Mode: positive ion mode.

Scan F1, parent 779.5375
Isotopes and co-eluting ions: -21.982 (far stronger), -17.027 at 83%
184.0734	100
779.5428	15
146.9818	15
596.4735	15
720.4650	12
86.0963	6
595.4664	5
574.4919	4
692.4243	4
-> Tentative composition C43H76N2O8P+. This ion alone may not settle the call. RT = 430 s Energy setting: 22.5.
Fragment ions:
  184.0734 = C5H15NO4P+
  86.0963 = C5H12N+

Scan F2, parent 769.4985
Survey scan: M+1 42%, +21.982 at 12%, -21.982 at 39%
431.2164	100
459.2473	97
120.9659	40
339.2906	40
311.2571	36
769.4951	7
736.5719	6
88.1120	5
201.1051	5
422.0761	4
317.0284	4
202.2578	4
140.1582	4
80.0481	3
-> Tentative composition C40H75NaO10P+. Likely class: Glycerophospholipids. RT = 392 s Energy setting: 22.5.
Fragment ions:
  769.4951 = C40H75NaO10P+ (precursor)
  459.2473 = C21H41NaO7P+
  431.2164 = C19H37NaO7P+
  339.2906 = C21H39O3+

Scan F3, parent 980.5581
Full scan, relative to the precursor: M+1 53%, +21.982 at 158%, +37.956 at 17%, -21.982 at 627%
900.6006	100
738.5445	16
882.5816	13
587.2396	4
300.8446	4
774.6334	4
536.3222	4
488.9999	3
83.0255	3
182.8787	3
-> Precursor loses SO3 to 900.6006, H3PO4 to 882.5816. RT = 390 s Energy setting: 22.5.

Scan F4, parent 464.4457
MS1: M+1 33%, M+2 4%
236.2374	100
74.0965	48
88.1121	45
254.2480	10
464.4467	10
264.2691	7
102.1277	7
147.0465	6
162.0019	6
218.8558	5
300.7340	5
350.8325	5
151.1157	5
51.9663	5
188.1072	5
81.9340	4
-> Tentative composition C30H58NO2+. This ion alone may not settle the call. RT = 404 s Energy setting: 22.5.
Fragment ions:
  464.4467 = C30H58NO2+ (precursor)
  264.2691 = C18H34N+
  254.2480 = C16H32NO+
  236.2374 = C16H30N+
  102.1277 = C6H16N+
  88.1121 = C5H14N+
  74.0965 = C4H12N+

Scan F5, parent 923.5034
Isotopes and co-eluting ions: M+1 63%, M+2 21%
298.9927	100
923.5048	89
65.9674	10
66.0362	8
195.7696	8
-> Likely the lipid PI 38:5 (C47H81O13P, [M+K]+). This ion alone may not settle the call. RT = 419 s Energy setting: 22.5.
Fragment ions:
  923.5048 = C47H81KO13P+ (precursor)
  298.9927 = C6H13KO9P+

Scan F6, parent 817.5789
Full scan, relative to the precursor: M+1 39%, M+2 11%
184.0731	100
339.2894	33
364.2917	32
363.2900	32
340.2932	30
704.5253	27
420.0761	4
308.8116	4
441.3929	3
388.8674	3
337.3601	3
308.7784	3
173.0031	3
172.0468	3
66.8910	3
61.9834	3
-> Tentative composition C44H83NO10P+. Likely class: Glycerophospholipids. What was isolated is the M+1 isotope of that ion. RT = 406 s Energy setting: 22.5.

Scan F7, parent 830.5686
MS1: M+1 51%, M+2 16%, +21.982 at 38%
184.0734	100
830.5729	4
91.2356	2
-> Tentative composition C48H81NO8P+. Likely class: Glycerophospholipids. RT = 421 s Energy setting: 22.5.
Fragment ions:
  830.5729 = C48H81NO8P+ (precursor)
  184.0734 = C5H15NO4P+

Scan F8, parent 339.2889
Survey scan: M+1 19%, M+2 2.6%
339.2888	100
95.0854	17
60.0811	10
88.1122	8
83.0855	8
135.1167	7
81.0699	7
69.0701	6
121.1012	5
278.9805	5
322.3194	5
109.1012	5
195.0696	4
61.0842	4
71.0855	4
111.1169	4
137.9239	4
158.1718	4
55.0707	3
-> Tentative composition C21H39O3+. Possibly formed in the source. RT = 409 s Energy setting: 22.5.
Fragment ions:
  339.2888 = C21H39O3+ (precursor)
  135.1167 = C10H15+
  121.1012 = C9H13+
  111.1169 = C8H15+
  109.1012 = C8H13+
  95.0854 = C7H11+
  83.0855 = C6H11+
  81.0699 = C6H9+
  71.0855 = C5H11+
  69.0701 = C5H9+

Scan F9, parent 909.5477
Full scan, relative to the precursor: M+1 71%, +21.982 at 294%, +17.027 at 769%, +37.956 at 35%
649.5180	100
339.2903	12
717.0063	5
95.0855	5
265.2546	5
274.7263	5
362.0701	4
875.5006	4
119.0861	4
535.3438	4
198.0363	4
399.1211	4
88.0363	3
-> C49H82O13P+; most likely C49H81O13P as [M+H]+. No structure assigned. RT = 404 s Energy setting: 22.5.
Fragment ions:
  339.2903 = C21H39O3+
  95.0855 = C7H11+

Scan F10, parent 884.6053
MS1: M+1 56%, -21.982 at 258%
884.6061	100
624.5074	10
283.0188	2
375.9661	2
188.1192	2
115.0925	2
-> A weak lead: Hex2Cer 34:1;O2, C46H87NO13, [M+Na]+. This ion alone may not settle the call. RT = 403 s Energy setting: 22.5.
Fragment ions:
  884.6061 = C46H87NNaO13+ (precursor)
  624.5074 = C33H70NO9+
  188.1192 = C13H16O+•

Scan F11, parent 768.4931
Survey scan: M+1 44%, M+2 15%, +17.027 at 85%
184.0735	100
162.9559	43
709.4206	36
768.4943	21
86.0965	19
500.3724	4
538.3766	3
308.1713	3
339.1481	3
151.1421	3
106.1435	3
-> Precursor loses C3H9N to 709.4206. Small ions: 86.0965 C5H12N+. RT = 413 s Energy setting: 22.5.

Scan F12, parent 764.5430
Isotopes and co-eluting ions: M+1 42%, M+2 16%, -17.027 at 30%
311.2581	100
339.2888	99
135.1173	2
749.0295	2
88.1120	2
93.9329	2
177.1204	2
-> Tentative composition C40H79NO10P+. RT = 391 s Energy setting: 22.5.
Fragment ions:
  339.2888 = C21H39O3+
  311.2581 = C19H35O3+

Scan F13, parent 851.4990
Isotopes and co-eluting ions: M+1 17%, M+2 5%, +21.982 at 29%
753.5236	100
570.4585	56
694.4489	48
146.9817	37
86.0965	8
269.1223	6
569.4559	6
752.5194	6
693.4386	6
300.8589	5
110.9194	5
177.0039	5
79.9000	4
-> Tentative composition C48H77KO8P+. This ion alone may not settle the call. RT = 424 s Energy setting: 22.5.
Fragment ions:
  753.5236 = C48H74KO4+

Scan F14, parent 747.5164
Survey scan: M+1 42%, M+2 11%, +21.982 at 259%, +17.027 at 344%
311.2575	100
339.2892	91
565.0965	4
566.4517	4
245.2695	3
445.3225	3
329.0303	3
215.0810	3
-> Tentative composition C40H76O10P+. RT = 394 s Energy setting: 22.5.
Fragment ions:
  339.2892 = C21H39O3+
  311.2575 = C19H35O3+

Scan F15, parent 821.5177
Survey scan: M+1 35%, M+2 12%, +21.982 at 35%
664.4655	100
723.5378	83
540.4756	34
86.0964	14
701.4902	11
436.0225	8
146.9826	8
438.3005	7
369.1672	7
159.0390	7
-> Precursor loses H3PO4 to 723.5378. Small ions: 86.0964 C5H12N+. RT = 400 s Energy setting: 22.5.

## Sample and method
Source: Homo sapiens
MS platform: Thermo Q Exactive Orbitrap
Strain: HepG2
Method: Reversed phase; Acquity CSH C18 (100 x 2.1mm, 1.7um)
Material: HepG2 cells
Treatment: untreated control
Time: 24 h
Sample: variable: Control
Project: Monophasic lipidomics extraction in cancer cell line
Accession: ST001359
